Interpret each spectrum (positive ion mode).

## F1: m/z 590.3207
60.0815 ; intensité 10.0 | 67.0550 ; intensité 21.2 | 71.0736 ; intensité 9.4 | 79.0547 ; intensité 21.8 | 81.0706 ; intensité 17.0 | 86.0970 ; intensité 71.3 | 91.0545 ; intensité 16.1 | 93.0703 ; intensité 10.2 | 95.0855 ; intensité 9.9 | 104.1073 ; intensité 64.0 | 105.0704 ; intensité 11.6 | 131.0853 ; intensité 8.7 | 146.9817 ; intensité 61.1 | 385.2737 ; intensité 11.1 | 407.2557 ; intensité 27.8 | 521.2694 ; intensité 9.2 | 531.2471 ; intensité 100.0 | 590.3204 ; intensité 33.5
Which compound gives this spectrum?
Precursor loses C3H9N to 531.2471. Tentatively the lipid LPC 22:6 (C30H50NO7P, [M+Na]+). tR 1.0 min. CE 40.

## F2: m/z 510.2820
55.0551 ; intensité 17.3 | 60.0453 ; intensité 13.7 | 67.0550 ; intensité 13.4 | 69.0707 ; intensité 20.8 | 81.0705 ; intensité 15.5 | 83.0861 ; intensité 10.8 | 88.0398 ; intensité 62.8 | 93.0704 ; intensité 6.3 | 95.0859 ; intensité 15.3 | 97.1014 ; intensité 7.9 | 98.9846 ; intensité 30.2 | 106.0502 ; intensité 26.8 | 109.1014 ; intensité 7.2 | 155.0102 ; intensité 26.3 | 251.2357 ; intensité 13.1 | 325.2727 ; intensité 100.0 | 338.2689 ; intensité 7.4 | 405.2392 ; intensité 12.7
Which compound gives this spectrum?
Composition C23H45NO9P+; not identified further. tR 0.9 min. CE 40.

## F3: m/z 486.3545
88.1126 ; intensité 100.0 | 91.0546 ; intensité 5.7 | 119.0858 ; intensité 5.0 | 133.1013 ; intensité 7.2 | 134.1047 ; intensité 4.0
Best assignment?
Small ions: 133.1013 C10H13+, 119.0858 C9H11+, 91.0546 C7H7+, 88.1126 C5H14N+. Formula: undetermined. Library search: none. tR 1.0 min. CE 40.

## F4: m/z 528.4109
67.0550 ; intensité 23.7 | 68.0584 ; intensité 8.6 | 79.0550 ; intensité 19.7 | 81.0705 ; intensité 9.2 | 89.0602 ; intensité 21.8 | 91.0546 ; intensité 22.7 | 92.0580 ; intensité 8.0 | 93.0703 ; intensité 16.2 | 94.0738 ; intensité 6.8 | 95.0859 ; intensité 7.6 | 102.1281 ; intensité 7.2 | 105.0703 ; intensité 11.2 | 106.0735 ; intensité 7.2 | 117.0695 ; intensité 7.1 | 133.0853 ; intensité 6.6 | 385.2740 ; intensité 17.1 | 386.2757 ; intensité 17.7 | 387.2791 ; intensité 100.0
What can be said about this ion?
Composition C26H58NO9+; not identified further. A better scan would help confirm this. The spectrum may be mixed. tR 1.0 min. CE 40.

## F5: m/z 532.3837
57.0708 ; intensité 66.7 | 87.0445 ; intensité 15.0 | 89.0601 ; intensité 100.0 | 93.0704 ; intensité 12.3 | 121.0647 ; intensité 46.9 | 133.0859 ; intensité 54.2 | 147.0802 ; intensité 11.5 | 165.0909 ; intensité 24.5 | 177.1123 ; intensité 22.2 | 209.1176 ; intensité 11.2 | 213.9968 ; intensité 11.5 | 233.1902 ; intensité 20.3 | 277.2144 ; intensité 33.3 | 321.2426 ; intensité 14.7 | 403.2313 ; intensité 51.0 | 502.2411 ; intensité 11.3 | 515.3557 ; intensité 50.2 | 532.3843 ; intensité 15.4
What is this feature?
Likely CC(C)(C)CC(C)(C)c1ccc(OCCOCCOCCOCCOCCOCCOCCO)cc1 (C28H50O8, [M+NH4]+). tR 1.0 min. CE 40.
Possible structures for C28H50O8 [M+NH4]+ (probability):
- CC(C)(C)CC(C)(C)c1ccc(OCCOCCOCCOCCOCCOCCOCCO)cc1: 78%
- none of these: 22%

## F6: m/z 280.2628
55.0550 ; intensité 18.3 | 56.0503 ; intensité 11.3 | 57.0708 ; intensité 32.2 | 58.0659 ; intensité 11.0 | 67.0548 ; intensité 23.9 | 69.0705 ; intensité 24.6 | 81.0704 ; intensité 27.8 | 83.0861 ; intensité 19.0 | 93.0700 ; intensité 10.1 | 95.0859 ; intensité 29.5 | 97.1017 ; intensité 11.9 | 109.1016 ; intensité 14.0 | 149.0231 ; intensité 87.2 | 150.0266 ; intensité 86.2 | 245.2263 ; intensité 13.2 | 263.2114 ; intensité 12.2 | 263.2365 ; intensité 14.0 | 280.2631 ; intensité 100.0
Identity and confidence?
Precursor loses NH3 to 263.2365, H2O + NH3 to 245.2263. Tentative composition C18H34NO+. tR 0.9 min. CE 40.

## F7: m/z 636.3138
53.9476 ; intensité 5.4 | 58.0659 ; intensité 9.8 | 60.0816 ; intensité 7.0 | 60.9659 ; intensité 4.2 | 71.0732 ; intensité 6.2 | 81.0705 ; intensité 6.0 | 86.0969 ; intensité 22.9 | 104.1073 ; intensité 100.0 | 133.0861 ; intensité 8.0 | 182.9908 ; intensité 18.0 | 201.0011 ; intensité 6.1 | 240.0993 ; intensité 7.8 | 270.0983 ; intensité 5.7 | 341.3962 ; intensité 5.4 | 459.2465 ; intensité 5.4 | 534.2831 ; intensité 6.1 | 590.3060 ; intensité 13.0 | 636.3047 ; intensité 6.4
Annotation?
Small ions: 104.1073 C5H14NO+, 86.0969 C5H12N+, 81.0705 C6H9+, 60.0816 C3H10N+, 58.0659 C3H8N+. Commonly read as 104.1073 (choline), 86.0969 (leucine or isoleucine immonium), though other structures fit. Formula: undetermined. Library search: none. tR 1.0 min. CE 40.

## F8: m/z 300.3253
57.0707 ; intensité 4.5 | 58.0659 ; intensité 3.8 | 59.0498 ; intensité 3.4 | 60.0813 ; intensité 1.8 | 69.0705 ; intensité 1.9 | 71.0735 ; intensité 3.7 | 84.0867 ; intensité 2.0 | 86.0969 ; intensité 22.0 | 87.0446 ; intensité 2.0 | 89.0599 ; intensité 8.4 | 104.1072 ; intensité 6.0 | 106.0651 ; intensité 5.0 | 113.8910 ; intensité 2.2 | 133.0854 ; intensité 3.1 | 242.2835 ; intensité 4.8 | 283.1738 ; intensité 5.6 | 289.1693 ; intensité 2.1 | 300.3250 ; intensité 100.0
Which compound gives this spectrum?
[M]+ of C19H42NO; a weak lead is 2-hydroxypropyl-dimethyl-tetradecylazanium, CCCCCCCCCCCCCC[N+](C)(C)CC(C)O or something close to it. tR 1.0 min. CE 40.
Possible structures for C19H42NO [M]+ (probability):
- 2-hydroxypropyl-dimethyl-tetradecylazanium, CCCCCCCCCCCCCC[N+](C)(C)CC(C)O: 63%
- none of these: 37%

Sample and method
Organism: Mus musculus
Acquired on: Thermo Q Exactive Plus Orbitrap
Method: positive ion mode, reversed phase C18
Treatment: sham surgery (control)
Time: 2 weeks post-surgery
Genotype: Fgf21 floxed control (wild type)
Material: heart
Run details: sample source: Heart
Title: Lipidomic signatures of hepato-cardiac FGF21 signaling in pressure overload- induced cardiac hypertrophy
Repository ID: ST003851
